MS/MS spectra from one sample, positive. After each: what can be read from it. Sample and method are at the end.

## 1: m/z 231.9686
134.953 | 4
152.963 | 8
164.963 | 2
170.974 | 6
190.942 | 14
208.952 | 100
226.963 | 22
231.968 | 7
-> Likely inorganic or metal-containing ion. RT = 0.6 min

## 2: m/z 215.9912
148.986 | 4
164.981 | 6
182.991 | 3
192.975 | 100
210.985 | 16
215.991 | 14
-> Likely inorganic or metal-containing ion. RT = 0.5 min

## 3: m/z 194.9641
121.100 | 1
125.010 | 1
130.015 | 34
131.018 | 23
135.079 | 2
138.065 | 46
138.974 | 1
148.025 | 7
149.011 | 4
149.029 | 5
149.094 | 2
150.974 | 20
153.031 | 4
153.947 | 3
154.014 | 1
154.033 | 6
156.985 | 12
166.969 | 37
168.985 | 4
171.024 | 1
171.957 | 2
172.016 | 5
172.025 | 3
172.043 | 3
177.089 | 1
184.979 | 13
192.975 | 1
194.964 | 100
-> Reads as calcium adduct ion (CaC6H5NO2S+). RT = 0.5 min

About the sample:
Mass spectrometer: Orbitrap Fusion
Preparation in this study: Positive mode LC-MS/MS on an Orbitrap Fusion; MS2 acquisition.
Sample metadata: method: positive mode, MS2, Orbitrap Fusion
Project: DOM Interlab-LCMS 2021 - lab20
